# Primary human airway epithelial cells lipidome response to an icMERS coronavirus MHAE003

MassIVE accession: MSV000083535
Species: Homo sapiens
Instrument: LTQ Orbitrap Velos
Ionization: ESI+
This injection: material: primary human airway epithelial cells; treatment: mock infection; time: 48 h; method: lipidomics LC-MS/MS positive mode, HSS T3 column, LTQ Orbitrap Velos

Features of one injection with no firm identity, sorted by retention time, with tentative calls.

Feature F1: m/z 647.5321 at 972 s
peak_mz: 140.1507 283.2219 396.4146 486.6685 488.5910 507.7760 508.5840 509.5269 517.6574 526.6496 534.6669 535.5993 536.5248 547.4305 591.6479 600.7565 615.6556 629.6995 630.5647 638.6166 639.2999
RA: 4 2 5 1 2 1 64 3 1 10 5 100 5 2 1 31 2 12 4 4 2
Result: Likely inorganic or metal-containing ion.

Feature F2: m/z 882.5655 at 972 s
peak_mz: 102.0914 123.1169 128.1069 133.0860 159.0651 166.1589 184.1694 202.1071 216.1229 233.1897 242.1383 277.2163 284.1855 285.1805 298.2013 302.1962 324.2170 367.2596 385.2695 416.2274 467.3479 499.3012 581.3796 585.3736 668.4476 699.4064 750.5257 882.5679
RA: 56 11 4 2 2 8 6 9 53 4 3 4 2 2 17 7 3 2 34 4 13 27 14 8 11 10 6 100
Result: Neutral losses: C5H8O4 to 750.5257. Low-mass fragments fit 166.1589 C11H20N+, 123.1169 C9H15+. Formula: undetermined. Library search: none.

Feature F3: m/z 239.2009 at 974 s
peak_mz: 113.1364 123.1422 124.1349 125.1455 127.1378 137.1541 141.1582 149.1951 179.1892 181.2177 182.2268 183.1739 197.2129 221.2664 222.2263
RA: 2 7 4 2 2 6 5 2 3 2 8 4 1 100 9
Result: Best ion formula, uncertain: C15H27O2+. A better scan would help confirm this. Some main peaks are unassigned, so the spectrum may be mixed.

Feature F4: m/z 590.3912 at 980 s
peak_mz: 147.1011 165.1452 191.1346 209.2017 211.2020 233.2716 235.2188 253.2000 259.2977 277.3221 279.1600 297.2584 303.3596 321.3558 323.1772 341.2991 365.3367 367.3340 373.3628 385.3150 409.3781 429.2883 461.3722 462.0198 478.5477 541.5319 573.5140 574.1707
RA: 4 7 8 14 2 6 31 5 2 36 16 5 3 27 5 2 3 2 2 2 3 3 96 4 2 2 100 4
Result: Composition C30H56NO10+; not identified further. A better scan would help confirm this. Some main peaks are unassigned, so the spectrum may be mixed.

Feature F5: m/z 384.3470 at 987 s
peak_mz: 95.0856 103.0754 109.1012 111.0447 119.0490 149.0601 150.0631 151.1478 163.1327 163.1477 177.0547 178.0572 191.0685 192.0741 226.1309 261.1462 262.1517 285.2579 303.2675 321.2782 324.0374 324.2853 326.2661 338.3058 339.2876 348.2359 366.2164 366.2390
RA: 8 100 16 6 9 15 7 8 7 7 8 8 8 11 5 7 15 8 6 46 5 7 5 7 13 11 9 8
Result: Best ion formula, uncertain: C23H46NO3+. A better scan would help confirm this.
Peaks: 95.0856 C7H11+ | 103.0754 C5H11O2+ | 109.1012 C8H13+ | 111.0447 C6H7O2+ | 119.0490 C8H7O+ | 151.1478 C11H19+ | 163.1327 C8H19O3+ | 163.1477 C12H19+ | 285.2579 C21H33+ | 303.2675 C21H35O+ | 321.2782 C21H37O2+ | 338.3058 C21H40NO2+ | 339.2876 C21H39O3+

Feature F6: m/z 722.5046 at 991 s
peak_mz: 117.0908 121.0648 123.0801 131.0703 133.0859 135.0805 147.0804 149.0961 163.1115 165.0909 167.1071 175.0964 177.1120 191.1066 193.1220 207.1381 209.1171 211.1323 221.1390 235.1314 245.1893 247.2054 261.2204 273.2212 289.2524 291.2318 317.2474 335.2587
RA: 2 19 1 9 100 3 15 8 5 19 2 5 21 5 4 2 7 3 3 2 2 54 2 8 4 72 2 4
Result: Tentatively CCCCCCCCCc1ccc(OCCOCCOCCOCCOCCOCCOCCOCCOCCOCCOCCO)cc1 or a related isomer (C37H68O12, [M+NH4]+). Class: Phenol ethers.
Peaks: 121.0648 C8H9O+ | 131.0703 C6H11O3+ | 133.0859 C6H13O3+ | 147.0804 C10H11O+ | 149.0961 C10H13O+ | 163.1115 C11H15O+ | 165.0909 C10H13O2+ | 175.0964 C8H15O4+ | 177.1120 C8H17O4+ | 191.1066 C12H15O2+ | 193.1220 C12H17O2+ | 209.1171 C12H17O3+ | 247.2054 C17H27O+ | 273.2212 C19H29O+ | 291.2318 C19H31O2+
Possible structures for C37H68O12 [M+NH4]+ (probability): CCCCCCCCCc1ccc(OCCOCCOCCOCCOCCOCCOCCOCCOCCOCCOCCO)cc1, p=0.39 | CCCCCCC(C)(C)c1ccc(OCCOCCOCCOCCOCCOCCOCCOCCOCCOCCOCCO)cc1, p=0.05 | CCC(C)CCC(CC)c1ccc(OCCOCCOCCOCCOCCOCCOCCOCCOCCOCCOCCO)cc1, p=0.05 | CCCCCC(C)(CC)c1ccc(OCCOCCOCCOCCOCCOCCOCCOCCOCCOCCOCCO)cc1, p=0.04 | something else, p=0.47

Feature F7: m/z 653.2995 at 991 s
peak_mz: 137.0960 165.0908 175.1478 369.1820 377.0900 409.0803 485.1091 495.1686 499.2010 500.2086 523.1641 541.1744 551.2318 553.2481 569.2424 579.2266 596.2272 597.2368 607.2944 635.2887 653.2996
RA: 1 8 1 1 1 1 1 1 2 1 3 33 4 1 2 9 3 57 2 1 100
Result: Neutral losses: C4H8 to 597.2368. Formula candidates: C29H49O16+, score 0.84. The first would be C29H48O16 as [M+H]+. If C29H49O16+: fragment formulas: 597.2368 C25H41O16+, 579.2266 C25H39O15+, 569.2424 C24H41O15+, 551.2318 C24H39O14+, 541.1744 C21H33O16+, 523.1641 C21H31O15+, 165.0908 C10H13O2+. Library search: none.

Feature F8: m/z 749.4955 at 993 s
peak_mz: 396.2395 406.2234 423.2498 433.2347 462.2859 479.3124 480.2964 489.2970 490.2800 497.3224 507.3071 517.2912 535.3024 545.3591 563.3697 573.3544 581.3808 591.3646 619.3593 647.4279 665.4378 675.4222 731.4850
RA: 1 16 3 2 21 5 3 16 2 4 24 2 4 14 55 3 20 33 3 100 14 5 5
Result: Formula candidates: C41H69N2O10+, score 0.13. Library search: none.

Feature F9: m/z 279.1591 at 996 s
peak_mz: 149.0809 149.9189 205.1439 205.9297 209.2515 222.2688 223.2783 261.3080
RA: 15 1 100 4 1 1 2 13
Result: Best ion formula, uncertain: C16H23O4+. A better scan would help confirm this.

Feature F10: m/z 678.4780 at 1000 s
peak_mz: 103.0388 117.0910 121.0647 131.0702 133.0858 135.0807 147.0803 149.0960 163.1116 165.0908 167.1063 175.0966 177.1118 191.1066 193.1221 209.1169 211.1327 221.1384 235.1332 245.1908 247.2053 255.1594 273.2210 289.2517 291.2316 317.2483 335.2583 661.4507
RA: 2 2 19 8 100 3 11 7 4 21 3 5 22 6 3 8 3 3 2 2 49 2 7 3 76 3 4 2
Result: Tentatively CCCCCCCCCc1ccc(OCCOCCOCCOCCOCCOCCOCCOCCOCCOCCO)cc1 or a related isomer (C35H64O11, [M+NH4]+).
Peaks: 121.0647 C8H9O+ | 131.0702 C6H11O3+ | 133.0858 C6H13O3+ | 147.0803 C10H11O+ | 149.0960 C10H13O+ | 163.1116 C11H15O+ | 165.0908 C10H13O2+ | 175.0966 C8H15O4+ | 177.1118 C8H17O4+ | 191.1066 C12H15O2+ | 209.1169 C12H17O3+ | 247.2053 C17H27O+ | 273.2210 C19H29O+ | 291.2316 C19H31O2+ | 335.2583 C21H35O3+
Possible structures for C35H64O11 [M+NH4]+ (probability): CCCCCCCCCc1ccc(OCCOCCOCCOCCOCCOCCOCCOCCOCCOCCO)cc1, p=0.34 | CC(C)CC(C)CC(C)c1ccc(OCCOCCOCCOCCOCCOCCOCCOCCOCCOCCO)cc1, p=0.06 | CCC(C)CCC(CC)c1ccc(OCCOCCOCCOCCOCCOCCOCCOCCOCCOCCO)cc1, p=0.06 | CCCCCCC(C)(C)c1ccc(OCCOCCOCCOCCOCCOCCOCCOCCOCCOCCO)cc1, p=0.04 | CC(C)CCCCCCc1ccc(OCCOCCOCCOCCOCCOCCOCCOCCOCCOCCO)cc1, p=0.03 | something else, p=0.47

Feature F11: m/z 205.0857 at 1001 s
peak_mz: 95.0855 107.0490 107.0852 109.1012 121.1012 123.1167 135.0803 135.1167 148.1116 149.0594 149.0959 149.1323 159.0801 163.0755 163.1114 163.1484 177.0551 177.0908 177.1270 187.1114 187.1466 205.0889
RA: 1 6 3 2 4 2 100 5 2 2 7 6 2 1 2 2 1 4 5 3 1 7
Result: Best ion formula, uncertain: C12H13O3+.
Peaks: 107.0490 C7H7O+ | 121.1012 C9H13+ | 135.0803 C9H11O+ | 149.0959 C10H13O+ | 177.0908 C11H13O2+

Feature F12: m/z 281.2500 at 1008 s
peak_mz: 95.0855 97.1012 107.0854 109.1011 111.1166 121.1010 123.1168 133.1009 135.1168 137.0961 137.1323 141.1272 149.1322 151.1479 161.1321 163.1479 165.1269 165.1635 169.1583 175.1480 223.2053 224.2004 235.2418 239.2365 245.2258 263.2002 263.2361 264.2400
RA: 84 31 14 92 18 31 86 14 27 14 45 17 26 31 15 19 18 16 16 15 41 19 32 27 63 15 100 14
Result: Formula: undetermined. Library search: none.

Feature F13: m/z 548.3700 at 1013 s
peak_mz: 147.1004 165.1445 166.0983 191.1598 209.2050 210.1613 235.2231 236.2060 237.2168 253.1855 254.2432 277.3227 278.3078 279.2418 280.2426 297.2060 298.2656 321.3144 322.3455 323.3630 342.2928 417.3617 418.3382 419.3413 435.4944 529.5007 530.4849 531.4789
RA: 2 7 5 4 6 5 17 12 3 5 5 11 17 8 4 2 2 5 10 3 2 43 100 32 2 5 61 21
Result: Best ion formula, uncertain: C28H55NO7P+. A better scan would help confirm this.

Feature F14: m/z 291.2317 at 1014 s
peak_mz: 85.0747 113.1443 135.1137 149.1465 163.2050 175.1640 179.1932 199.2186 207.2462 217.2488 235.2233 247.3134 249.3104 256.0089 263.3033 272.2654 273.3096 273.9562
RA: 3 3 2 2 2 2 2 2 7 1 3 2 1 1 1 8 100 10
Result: Composition C19H31O2+; not identified further. A better scan would help confirm this. Some main peaks are unassigned, so the spectrum may be mixed.

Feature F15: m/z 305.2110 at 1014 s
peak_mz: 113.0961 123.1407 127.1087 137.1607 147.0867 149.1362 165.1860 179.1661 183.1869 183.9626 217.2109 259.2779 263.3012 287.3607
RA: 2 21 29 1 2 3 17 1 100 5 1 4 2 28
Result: Best ion formula, uncertain: C19H29O3+. A better scan would help confirm this. Some main peaks are unassigned, so the spectrum may be mixed.

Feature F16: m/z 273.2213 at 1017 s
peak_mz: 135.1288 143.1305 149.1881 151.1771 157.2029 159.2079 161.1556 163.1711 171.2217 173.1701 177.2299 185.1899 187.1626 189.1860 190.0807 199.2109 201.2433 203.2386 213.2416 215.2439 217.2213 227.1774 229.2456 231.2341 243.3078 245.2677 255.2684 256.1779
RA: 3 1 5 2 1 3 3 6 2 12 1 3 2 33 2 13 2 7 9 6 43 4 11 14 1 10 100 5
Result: Composition C19H29O+; not identified further. A better scan would help confirm this. Some main peaks are unassigned, so the spectrum may be mixed.

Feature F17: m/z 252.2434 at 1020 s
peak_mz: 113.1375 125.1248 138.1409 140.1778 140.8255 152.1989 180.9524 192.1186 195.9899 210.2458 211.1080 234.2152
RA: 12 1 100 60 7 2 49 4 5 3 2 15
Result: Composition C15H30N3+; not identified further. A better scan would help confirm this. Some main peaks are unassigned, so the spectrum may be mixed.

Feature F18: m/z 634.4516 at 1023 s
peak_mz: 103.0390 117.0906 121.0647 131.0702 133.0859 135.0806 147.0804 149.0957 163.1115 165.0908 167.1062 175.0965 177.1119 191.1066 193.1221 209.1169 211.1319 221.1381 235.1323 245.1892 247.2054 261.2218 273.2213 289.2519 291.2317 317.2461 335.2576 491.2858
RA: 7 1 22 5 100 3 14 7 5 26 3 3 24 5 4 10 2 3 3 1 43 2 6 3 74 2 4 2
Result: [M+NH4]+ of C33H60O10; best candidate, uncertain: Nonoxynol-9, CCCCCCCCCc1ccc(OCCOCCOCCOCCOCCOCCOCCOCCOCCO)cc1. Class: Phenol ethers.
Peaks: 103.0390 C4H7O3+ | 121.0647 C8H9O+ | 131.0702 C6H11O3+ | 133.0859 C6H13O3+ | 147.0804 C10H11O+ | 149.0957 C10H13O+ | 163.1115 C11H15O+ | 165.0908 C10H13O2+ | 177.1119 C8H17O4+ | 191.1066 C12H15O2+ | 209.1169 C12H17O3+ | 247.2054 C17H27O+ | 273.2213 C19H29O+ | 291.2317 C19H31O2+ | 335.2576 C21H35O3+
Possible structures for C33H60O10 [M+NH4]+ (probability): Nonoxynol-9, CCCCCCCCCc1ccc(OCCOCCOCCOCCOCCOCCOCCOCCOCCO)cc1, p=0.66 | CCC(C)CC(C)(CC)c1ccc(OCCOCCOCCOCCOCCOCCOCCOCCOCCO)cc1, p=0.06 | CCC(C)CCC(CC)c1ccc(OCCOCCOCCOCCOCCOCCOCCOCCOCCO)cc1, p=0.05 | CCCCCCC(C)(C)c1ccc(OCCOCCOCCOCCOCCOCCOCCOCCOCCO)cc1, p=0.04 | something else, p=0.19

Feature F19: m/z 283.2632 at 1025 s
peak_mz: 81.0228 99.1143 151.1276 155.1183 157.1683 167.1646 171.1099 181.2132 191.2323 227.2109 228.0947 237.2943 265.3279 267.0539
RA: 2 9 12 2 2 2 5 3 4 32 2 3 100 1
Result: Composition C18H35O2+; not identified further. A better scan would help confirm this. Some main peaks are unassigned, so the spectrum may be mixed.
